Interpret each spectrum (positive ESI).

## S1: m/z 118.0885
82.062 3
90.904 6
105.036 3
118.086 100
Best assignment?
Best ion formula, uncertain: C5H12NO2+. A better scan would help confirm this. Retention time: 590 s.

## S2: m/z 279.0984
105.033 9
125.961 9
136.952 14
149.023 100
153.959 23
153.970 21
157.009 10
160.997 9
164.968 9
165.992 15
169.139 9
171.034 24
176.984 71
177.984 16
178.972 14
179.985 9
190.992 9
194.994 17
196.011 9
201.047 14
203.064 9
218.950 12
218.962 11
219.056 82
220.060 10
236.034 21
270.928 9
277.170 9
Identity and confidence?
Neutral losses: C6H6 to 201.047. Best ion formula, uncertain: C18H16OP+. A better scan would help confirm this. Some main peaks are unassigned, so the spectrum may be mixed. Retention time: 595 s.

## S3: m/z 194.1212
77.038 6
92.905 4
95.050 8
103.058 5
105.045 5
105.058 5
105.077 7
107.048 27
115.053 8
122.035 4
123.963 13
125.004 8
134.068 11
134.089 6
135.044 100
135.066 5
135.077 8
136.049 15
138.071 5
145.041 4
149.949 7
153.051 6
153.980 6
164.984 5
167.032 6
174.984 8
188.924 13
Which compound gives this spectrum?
The ion is C11H16NO2+. A better scan would help confirm this. Retention time: 556 s.

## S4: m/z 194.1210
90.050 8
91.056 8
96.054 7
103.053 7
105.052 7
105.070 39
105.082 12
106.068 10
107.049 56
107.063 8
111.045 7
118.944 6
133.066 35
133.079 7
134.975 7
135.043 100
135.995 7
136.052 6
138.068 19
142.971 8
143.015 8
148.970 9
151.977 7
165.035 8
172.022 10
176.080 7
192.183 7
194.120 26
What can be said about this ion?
Best ion formula, uncertain: C11H16NO2+. Retention time: 576 s.

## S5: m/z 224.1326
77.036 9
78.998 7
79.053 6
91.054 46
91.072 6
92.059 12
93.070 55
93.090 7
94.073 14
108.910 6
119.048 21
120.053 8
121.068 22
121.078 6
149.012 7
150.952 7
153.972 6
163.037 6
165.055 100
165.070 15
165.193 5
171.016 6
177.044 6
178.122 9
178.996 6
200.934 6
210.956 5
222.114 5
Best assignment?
The ion is C12H18NO3+. A better scan would help confirm this. Retention time: 598 s.

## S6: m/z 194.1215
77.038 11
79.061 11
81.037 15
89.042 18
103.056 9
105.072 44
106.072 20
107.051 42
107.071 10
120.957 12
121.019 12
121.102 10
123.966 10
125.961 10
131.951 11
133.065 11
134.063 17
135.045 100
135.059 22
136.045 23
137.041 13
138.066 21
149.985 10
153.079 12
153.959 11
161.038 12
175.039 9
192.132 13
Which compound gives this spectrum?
Neutral losses: C3H9N to 135.045. The ion is C11H16NO2+. A better scan would help confirm this. Retention time: 552 s.

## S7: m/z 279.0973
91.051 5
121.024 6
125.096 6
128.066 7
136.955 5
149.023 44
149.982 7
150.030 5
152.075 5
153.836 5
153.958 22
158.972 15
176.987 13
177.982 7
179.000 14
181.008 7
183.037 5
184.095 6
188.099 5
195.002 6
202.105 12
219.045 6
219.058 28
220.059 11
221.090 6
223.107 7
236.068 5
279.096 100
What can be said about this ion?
No formula scored well. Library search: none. Retention time: 553 s.

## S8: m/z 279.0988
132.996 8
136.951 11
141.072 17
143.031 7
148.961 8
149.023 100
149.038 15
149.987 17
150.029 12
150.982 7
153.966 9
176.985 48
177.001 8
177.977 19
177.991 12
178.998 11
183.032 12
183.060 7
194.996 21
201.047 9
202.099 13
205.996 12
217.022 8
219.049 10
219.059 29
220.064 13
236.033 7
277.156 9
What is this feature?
Best ion formula, uncertain: C18H16OP+. A better scan would help confirm this. Some main peaks are unassigned, so the spectrum may be mixed. Retention time: 586 s.

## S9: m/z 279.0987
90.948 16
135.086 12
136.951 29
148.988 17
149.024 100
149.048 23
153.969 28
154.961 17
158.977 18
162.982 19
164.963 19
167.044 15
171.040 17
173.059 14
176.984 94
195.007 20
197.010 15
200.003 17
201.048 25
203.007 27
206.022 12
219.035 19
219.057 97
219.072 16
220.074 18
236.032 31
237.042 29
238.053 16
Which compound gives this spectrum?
Neutral losses: C6H6 to 201.048. Best ion formula, uncertain: C18H16OP+. A better scan would help confirm this. Some main peaks are unassigned, so the spectrum may be mixed. Retention time: 591 s.

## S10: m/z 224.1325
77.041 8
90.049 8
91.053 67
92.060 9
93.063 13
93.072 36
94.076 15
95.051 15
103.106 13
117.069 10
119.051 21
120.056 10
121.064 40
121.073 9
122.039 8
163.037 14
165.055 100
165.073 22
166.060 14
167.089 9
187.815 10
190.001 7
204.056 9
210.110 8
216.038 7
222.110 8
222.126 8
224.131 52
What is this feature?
Neutral losses: C3H9N to 165.055. The ion is C12H18NO3+. A better scan would help confirm this. Retention time: 560 s.

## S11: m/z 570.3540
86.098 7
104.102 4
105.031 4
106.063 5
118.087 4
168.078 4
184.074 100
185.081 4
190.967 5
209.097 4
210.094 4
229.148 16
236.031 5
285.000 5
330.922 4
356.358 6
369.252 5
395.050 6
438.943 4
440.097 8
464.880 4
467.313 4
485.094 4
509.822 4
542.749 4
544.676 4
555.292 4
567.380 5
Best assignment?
A weak lead: LPC 22:5, C30H52NO7P, [M+H]+. A better scan would help confirm this. Retention time: 554 s.

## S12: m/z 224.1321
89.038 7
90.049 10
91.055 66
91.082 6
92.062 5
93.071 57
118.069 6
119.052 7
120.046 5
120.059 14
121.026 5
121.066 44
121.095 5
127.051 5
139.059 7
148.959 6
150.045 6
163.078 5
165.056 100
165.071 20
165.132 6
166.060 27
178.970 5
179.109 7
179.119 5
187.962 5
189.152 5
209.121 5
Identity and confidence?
Neutral losses: C3H9N to 165.056. The ion is C12H18NO3+. A better scan would help confirm this. Retention time: 578 s.

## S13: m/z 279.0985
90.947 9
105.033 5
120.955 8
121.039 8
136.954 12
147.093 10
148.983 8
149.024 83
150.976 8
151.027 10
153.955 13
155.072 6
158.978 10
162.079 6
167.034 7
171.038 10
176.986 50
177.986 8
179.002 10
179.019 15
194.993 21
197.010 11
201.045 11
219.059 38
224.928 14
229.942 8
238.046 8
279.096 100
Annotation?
Best ion formula, uncertain: C18H16OP+. A better scan would help confirm this. Some main peaks are unassigned, so the spectrum may be mixed. Retention time: 579 s.

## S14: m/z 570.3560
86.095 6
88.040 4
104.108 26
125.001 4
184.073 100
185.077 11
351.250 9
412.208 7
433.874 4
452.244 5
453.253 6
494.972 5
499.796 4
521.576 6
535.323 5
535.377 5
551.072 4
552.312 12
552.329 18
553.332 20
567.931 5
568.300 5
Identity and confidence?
C30H53NO7P+; most likely C30H52NO7P as [M+H]+. No structure assigned. Retention time: 562 s.

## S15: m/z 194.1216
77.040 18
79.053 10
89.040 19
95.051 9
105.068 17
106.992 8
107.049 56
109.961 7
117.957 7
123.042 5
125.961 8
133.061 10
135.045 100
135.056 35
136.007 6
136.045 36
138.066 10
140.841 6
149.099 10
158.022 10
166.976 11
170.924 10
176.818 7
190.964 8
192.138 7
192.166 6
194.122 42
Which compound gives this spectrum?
Neutral losses: C3H9N to 135.045. The ion is C11H16NO2+. A better scan would help confirm this. Retention time: 559 s.

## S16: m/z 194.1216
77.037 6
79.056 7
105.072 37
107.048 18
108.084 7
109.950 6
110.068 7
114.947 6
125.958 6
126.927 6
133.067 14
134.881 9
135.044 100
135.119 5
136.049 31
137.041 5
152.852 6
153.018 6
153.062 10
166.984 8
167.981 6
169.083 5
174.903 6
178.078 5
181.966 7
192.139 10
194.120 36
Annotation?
The ion is C11H16NO2+. A better scan would help confirm this. Retention time: 579 s.

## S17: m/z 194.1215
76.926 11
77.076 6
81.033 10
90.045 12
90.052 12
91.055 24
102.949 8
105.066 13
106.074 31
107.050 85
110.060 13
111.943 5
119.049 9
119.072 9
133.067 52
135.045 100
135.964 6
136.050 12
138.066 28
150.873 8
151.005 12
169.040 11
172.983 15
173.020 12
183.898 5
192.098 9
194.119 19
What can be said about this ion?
C11H16NO2+; most likely C11H15NO2 as [M+H]+. No structure assigned. A better scan would help confirm this. Retention time: 573 s.

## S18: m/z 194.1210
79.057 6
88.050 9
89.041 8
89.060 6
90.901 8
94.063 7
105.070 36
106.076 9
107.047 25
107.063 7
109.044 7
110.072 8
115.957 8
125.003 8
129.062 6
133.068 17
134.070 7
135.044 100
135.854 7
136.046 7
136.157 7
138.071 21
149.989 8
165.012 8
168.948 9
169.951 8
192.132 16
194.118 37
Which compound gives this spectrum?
Main product ions: 135.044 C8H7O2+, 105.070 C8H9+. Best ion formula, uncertain: C11H16NO2+. Retention time: 570 s.

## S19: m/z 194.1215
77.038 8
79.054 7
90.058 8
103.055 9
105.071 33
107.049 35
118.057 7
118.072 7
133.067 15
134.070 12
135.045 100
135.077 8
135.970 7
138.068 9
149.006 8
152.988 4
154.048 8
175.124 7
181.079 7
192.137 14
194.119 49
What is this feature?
The ion is C11H16NO2+. A better scan would help confirm this. Retention time: 594 s.
